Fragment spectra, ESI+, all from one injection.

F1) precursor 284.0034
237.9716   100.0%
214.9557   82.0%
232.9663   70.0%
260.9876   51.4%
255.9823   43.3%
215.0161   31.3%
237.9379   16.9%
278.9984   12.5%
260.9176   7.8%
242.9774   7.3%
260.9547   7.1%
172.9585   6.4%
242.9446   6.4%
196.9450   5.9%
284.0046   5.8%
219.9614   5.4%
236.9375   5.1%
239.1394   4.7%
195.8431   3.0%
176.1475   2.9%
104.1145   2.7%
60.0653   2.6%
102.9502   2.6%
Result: Reads as inorganic or metal-containing ion. The spectrum may be mixed. tR 17.5 min. Collision energy 35.

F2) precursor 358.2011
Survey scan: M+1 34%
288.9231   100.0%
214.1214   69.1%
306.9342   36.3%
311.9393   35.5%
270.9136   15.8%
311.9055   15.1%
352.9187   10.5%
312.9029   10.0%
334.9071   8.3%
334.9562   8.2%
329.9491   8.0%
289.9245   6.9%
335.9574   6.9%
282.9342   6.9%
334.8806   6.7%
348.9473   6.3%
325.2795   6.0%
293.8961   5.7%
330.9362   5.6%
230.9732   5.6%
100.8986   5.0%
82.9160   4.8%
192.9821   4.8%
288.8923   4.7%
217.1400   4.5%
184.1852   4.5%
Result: Best ion formula, uncertain: C21H28NO4+. Some main peaks are unassigned, so the spectrum may be mixed. tR 17.6 min. Collision energy 35.

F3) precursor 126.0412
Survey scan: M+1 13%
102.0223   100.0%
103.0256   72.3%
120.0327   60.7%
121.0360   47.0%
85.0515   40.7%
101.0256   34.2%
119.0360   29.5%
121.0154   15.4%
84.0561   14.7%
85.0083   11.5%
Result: No confident formula. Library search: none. tR 17.8 min. Collision energy 35.

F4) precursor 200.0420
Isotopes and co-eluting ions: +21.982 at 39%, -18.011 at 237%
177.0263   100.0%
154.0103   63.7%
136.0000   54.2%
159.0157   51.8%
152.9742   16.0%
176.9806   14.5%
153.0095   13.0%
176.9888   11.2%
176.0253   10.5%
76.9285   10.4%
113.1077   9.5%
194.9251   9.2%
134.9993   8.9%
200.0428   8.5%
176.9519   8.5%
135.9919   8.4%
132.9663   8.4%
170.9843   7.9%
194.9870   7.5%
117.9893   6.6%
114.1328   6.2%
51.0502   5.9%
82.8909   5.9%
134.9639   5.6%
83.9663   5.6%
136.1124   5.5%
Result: No confident formula. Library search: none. tR 17.9 min. Collision energy 35.

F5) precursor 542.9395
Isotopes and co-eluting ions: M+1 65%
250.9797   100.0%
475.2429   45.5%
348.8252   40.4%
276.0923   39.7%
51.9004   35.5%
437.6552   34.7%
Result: Reads as inorganic or metal-containing ion. tR 18.6 min. Collision energy 35.

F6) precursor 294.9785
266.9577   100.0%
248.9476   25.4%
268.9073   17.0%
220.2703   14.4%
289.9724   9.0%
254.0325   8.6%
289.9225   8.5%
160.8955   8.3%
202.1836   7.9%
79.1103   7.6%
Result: Reads as inorganic or metal-containing ion. tR 18.6 min. Collision energy 35.

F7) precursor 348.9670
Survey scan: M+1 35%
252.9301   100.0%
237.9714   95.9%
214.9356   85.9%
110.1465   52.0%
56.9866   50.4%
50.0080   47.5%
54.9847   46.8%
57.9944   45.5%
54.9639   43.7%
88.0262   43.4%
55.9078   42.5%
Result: Reads as inorganic or metal-containing ion. tR 19.2 min. Collision energy 35.

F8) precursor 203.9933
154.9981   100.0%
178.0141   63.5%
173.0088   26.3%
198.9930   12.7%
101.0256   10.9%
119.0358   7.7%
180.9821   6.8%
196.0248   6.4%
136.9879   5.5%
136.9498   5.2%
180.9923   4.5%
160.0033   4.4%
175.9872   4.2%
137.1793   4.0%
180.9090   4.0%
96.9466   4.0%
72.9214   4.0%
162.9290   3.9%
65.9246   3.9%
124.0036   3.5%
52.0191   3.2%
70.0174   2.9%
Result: No confident formula. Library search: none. tR 19.4 min. Collision energy 35.

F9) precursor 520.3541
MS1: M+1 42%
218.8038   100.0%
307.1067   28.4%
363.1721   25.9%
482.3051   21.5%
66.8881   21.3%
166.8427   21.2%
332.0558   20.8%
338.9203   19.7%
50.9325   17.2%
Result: Best ion formula, uncertain: C30H51NO4P+. This scan alone may not settle the call. Some main peaks are unassigned, so the spectrum may be mixed. tR 19.4 min. Collision energy 35.

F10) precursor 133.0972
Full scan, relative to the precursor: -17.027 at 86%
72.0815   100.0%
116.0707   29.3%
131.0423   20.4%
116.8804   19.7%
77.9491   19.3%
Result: Likely formula C5H12N2O2 ([M+H]+, ion C5H13N2O2+). tR 19.6 min. Collision energy 35.
Fragment ions: 72.0815 C4H10N+ | 116.0707 C5H10NO2+

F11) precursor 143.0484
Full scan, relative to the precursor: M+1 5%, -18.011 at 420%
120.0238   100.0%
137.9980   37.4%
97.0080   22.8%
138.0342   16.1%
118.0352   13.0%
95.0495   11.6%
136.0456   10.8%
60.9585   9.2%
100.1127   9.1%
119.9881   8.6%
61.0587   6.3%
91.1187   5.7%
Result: Mass differences fit C2H6O to 97.0080. Small ions: 95.0495 C6H7O+. No confident formula. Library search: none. tR 19.7 min. Collision energy 35.

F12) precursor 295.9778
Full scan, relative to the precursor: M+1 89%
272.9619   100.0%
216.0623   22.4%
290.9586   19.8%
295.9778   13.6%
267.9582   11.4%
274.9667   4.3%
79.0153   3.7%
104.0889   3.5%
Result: Reads as inorganic or metal-containing ion. tR 19.9 min. Collision energy 35.

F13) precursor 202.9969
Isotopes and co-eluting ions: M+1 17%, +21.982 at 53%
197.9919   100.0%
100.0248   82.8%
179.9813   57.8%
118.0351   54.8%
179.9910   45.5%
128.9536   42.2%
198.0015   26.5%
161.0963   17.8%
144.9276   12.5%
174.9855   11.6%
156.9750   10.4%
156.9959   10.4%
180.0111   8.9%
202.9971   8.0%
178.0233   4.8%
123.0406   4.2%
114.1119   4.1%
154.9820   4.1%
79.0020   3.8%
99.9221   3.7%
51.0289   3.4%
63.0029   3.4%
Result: Reads as magnesium adduct ion (MgC4H7N2O4S+). tR 20.0 min. Collision energy 35.

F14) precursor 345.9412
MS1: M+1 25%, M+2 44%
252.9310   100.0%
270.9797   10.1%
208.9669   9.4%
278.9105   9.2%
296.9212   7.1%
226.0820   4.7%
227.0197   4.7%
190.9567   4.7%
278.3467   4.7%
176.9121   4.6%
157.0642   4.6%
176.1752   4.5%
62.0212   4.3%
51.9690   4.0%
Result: Reads as inorganic or metal-containing ion. tR 20.0 min. Collision energy 35.

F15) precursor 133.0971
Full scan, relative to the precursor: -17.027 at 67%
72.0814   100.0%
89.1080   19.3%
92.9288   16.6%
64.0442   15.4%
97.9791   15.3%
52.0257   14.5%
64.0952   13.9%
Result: Likely formula C5H12N2O2 ([M+H]+, ion C5H13N2O2+). tR 20.3 min. Collision energy 35.
Fragment ions: 72.0814 C4H10N+ | 89.1080 C4H13N2+

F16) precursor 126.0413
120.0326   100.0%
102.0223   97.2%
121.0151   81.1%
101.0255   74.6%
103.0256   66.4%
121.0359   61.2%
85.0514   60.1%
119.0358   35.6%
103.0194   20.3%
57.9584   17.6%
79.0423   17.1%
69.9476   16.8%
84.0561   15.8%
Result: No confident formula. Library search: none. tR 20.4 min. Collision energy 35.

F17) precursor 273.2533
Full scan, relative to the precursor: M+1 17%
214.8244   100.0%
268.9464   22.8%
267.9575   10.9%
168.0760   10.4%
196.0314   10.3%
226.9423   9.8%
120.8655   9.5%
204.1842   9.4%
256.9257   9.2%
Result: Reads as inorganic or metal-containing ion. This scan alone may not settle the call. tR 20.9 min. Collision energy 35.

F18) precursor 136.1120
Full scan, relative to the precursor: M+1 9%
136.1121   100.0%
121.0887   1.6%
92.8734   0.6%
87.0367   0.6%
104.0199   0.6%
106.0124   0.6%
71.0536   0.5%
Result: Composition C9H14N+; not identified further. tR 20.9 min. Collision energy 35.

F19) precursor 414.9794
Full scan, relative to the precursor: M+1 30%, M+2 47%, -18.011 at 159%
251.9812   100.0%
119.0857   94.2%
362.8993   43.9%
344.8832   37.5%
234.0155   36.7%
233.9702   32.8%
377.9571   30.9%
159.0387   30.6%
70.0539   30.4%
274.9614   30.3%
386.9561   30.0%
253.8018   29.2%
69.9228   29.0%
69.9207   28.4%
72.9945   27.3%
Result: Reads as inorganic or metal-containing ion. tR 21.2 min. Collision energy 35.

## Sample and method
Acquired on: Q Exactive
Time: 48 hours
Method: HILIC positive mode DDA
Setting: Puget Sound seawater, 8 m depth, summer
Material: marine particulate matter on filter
Dose: 90 nM
Latitude and longitude as deposited: 48.15 N, 123.01 W
Treatment: 13C7,15N-labelled homarine
Project: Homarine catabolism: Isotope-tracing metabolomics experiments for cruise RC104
